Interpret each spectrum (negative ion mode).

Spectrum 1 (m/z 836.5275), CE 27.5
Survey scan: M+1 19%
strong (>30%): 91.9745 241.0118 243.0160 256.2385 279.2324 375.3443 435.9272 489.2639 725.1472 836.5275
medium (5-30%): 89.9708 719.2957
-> Ion formula probably C43H80ClNO10P-. Another ion of the same compound would help confirm this. RT = 486 s.
Peaks:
- 279.2324 = C18H31O2-
- 375.3443 = C23H48ClO-
- 836.5275 = precursor

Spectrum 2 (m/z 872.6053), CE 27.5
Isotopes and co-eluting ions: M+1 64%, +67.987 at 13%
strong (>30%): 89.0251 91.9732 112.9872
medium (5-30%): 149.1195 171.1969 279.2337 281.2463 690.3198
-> Small ions: 149.1195 C7H17O3-, 89.0251 C3H5O3-. RT = 561 s

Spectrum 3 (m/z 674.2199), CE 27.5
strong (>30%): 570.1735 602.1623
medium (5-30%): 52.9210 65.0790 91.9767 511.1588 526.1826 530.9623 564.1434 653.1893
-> Formula candidates: C43H32NO7-, score 0.25. The spectrum may be mixed. RT = 227 s

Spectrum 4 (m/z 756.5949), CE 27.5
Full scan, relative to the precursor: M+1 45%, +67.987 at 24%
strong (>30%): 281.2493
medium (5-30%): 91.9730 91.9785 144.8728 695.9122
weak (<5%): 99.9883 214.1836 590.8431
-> A weak lead: PE O-38:2, C43H84NO7P, [M-H]-. RT = 978 s.
Peaks:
- 214.1836 = C12H24NO2-
- 281.2493 = C18H33O2-

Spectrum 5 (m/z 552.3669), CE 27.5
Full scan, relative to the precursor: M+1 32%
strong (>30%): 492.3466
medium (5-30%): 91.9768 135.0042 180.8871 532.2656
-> Ion formula probably C27H55NO8P-. RT = 231 s.
Peaks:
- 492.3466 = C25H51NO6P-

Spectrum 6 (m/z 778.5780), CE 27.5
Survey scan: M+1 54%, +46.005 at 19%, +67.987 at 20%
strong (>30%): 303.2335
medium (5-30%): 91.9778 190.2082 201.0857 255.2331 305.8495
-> Ion C45H81NO7P-, likely [M-H]- of C45H82NO7P; structure open. RT = 763 s.
Peaks:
- 255.2331 = C16H31O2-
- 303.2335 = C20H31O2-

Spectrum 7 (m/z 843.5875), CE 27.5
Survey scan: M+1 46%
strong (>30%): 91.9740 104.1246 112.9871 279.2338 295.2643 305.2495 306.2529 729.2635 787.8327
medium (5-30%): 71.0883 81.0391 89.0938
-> Ion formula probably C46H85NO10P-. What was isolated is the M+1 isotope of that ion. RT = 633 s

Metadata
Organism: Mus musculus
Acquired on: Thermo Q Exactive Orbitrap
Material: blood plasma
Medium: high-fat diet
Treatment: vehicle
Sample: chromatography: Reversed phase; Thermo Acclaim C30 (150 x 2.1mm,3um); diet: HFD; sample source: Plasma
Title: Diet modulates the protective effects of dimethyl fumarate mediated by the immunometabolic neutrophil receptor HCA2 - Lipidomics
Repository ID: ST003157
